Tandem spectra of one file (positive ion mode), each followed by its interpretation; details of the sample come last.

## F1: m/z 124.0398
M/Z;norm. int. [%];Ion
78.0343;4;C5H4N+
79.0547;1;
80.0499;22;C5H6N+
81.0531;1;
81.0704;1;
95.0495;1;
96.0447;10;C5H6NO+
105.0699;1;
106.0290;1;C6H4NO+
124.0393;100;C6H6NO2+ (precursor)
[M+H]+ of C6H5NO2; best candidate, uncertain: nicotinic acid, O=C(O)c1cccnc1. Retention 2.7 min.
Ranked candidates for C6H5NO2 [M+H]+: nicotinic acid, O=C(O)c1cccnc1 0.66; none of these 0.34

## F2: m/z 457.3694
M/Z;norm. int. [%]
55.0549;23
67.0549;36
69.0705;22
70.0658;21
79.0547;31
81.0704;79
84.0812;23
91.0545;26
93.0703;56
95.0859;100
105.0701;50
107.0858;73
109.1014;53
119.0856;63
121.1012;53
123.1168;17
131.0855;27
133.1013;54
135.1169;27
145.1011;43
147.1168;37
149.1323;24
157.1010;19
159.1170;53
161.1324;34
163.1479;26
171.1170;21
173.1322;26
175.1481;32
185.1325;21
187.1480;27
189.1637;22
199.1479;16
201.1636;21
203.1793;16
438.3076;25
By mass alone: 173.1322 C13H17+, 171.1170 C13H15+, 163.1479 C12H19+, 161.1324 C12H17+, 159.1170 C12H15+, 157.1010 C12H13+, 149.1323 C11H17+, 147.1168 C11H15+, 145.1011 C11H13+, 135.1169 C10H15+, 133.1013 C10H13+, 131.0855 C10H11+, 123.1168 C9H15+, 121.1012 C9H13+, 119.0856 C9H11+, 109.1014 C8H13+, 107.0858 C8H11+, 105.0701 C8H9+, 95.0859 C7H11+, 93.0703 C7H9+, 91.0545 C7H7+, 84.0812 C5H10N+, 81.0704 C6H9+, 79.0547 C6H7+, 70.0658 C4H8N+, 69.0705 C5H9+, 67.0549 C5H7+, 55.0549 C4H7+. Possible markers: 91.0545 (benzyl or tropylium), 84.0812 (lysine or pipecolate immonium), 70.0658 (proline immonium). Formula: undetermined. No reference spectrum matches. Retention 2.8 min.

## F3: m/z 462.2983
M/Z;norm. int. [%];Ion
55.0550;45;C4H7+
56.0502;24;C3H6N+
67.0548;75;C5H7+
69.0705;31;C5H9+
70.0657;46;C4H8N+
75.0268;25;
79.0547;60;C6H7+
81.0704;84;C6H9+
84.0812;43;C5H10N+
85.0289;62;C4H5O2+
86.0968;31;C5H12N+
91.0546;42;C7H7+
93.0703;59;C7H9+
95.0859;86;C7H11+
104.1072;22;C5H14NO+
105.0702;52;C8H9+
107.0858;44;C8H11+
109.1013;38;C8H13+
119.0856;40;C9H11+
121.1013;50;C9H13+
126.0220;100;
131.0856;33;C10H11+
133.1012;32;C10H13+
135.1168;33;C10H15+
137.0458;73;
145.1011;28;C11H13+
147.1168;23;C11H15+
157.1012;29;C12H13+
159.1167;29;C12H15+
209.1323;28;C16H17+
290.2834;48;C20H36N+
308.2939;62;C20H38NO+
319.2416;23;C17H36O3P+
337.2519;65;C17H38O4P+
444.2828;34;
460.3626;23;
Ion formula C23H45NO6P+; adduct and structure open. This ion alone may not settle the call. Retention 2.8 min.

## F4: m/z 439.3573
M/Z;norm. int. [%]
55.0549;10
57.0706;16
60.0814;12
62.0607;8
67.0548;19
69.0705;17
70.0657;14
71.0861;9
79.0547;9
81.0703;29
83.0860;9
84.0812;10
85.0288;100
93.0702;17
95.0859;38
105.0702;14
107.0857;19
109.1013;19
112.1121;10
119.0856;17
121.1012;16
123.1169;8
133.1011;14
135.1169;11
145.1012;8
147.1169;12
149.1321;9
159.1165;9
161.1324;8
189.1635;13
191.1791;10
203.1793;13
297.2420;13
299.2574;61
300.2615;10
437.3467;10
By mass alone: 161.1324 C12H17+, 159.1165 C12H15+, 149.1321 C11H17+, 147.1169 C11H15+, 145.1012 C11H13+, 135.1169 C10H15+, 133.1011 C10H13+, 123.1169 C9H15+, 121.1012 C9H13+, 119.0856 C9H11+, 112.1121 C7H14N+, 109.1013 C8H13+, 107.0857 C8H11+, 105.0702 C8H9+, 95.0859 C7H11+, 93.0702 C7H9+, 85.0288 C4H5O2+, 84.0812 C5H10N+, 83.0860 C6H11+, 81.0703 C6H9+, 79.0547 C6H7+, 71.0861 C5H11+, 70.0657 C4H8N+, 69.0705 C5H9+, 67.0548 C5H7+, 62.0607 C2H8NO+, 60.0814 C3H10N+, 57.0706 C4H9+, 55.0549 C4H7+. Possible markers: 85.0288 (the acylcarnitine marker). Formula: undetermined. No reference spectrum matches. Retention 2.8 min.

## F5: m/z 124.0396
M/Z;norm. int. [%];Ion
78.0343;4;C5H4N+
80.0499;21;C5H6N+
81.0532;1;
81.0704;1;
83.0607;1;
84.0447;1;
95.0493;1;
96.0447;9;C5H6NO+
106.0291;1;C6H4NO+
124.0393;100;C6H6NO2+ (precursor)
[M+H]+ of C6H5NO2, probably nicotinic acid, O=C(O)c1cccnc1. Class: Pyridines and derivatives. Retention 2.9 min.
Ranked candidates for C6H5NO2 [M+H]+: nicotinic acid, O=C(O)c1cccnc1 0.73; Isonicotinic acid, O=C(O)c1ccncc1 0.07; 1,4-dihydrofuro[3,4-b]pyrrol-6-one, O=C1OCc2cc[nH]c21 0.03; none of these 0.17

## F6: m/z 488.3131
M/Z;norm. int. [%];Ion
55.0549;10;C4H7+
56.0501;7;C3H6N+
57.0705;6;C4H9+
67.0548;25;C5H7+
69.0704;7;C5H9+
70.0656;8;C4H8N+
72.0812;12;C4H10N+
79.0548;13;C6H7+
81.0704;22;C6H9+
83.0859;6;C6H11+
84.0812;15;C5H10N+
91.0546;8;C7H7+
93.0704;13;C7H9+
95.0858;20;C7H11+
98.9840;11;
105.0702;6;C8H9+
107.0857;8;C8H11+
112.1124;6;C7H14N+
120.9662;10;
121.1014;7;C9H13+
145.9980;13;C2H6NNaO3P+
176.9921;24;C3H7NaO5P+
316.2984;12;C20H39NNa+
318.3145;8;
334.3099;22;
336.3254;12;
426.2449;11;
427.2583;10;C21H41NaO5P+
443.2529;34;C21H41NaO6P+
444.2561;100;
445.2657;48;
446.2702;10;
470.3034;16;C23H46NNaO5P+
472.3174;10;
486.2942;8;
488.3117;62;C23H48NNaO6P+ (precursor)
Best ion formula, uncertain: C23H48NNaO6P+. This ion alone may not settle the call. Retention 3.0 min.

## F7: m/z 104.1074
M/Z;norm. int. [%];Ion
56.0502;2;C3H6N+
58.0658;12;C3H8N+
59.0736;1;
60.0451;20;C2H6NO+
60.0814;25;C3H10N+
61.0113;2;
69.0341;2;
79.0548;1;
85.0287;1;
86.0604;2;
87.0444;6;
88.0397;3;
102.0916;3;
104.1072;100;C5H14NO+ (precursor)
Best ion formula, uncertain: C5H14NO+. Possibly formed in the source. Retention 3.1 min.

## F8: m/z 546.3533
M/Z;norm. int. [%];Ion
57.0705;6;C4H9+
60.0815;6;C3H10N+
71.0735;4;
71.0860;4;C5H11+
86.0968;22;C5H12N+
104.1072;100;C5H14NO+
105.1103;5;
146.9817;14;C2H5NaO4P+
184.0731;9;
341.3042;8;C21H41O3+
461.2625;3;
487.2785;29;C23H45NaO7P+
488.2820;7;
546.3530;23;C26H54NNaO7P+ (precursor)
Ion C26H54NNaO7P+, likely [M+Na]+ of C26H54NO7P; structure open. Retention 3.1 min.

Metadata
Sample origin: Mus musculus
Mass spectrometer: Q Exactive Plus
Preparation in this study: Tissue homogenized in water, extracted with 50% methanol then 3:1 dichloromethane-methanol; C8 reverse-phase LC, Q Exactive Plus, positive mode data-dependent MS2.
Intestine segment position: B
Health: acute Chagas disease (T. cruzi infected)
Material: large intestine tissue
Treatment: carnitine
Time: 10 days of treatment
Project: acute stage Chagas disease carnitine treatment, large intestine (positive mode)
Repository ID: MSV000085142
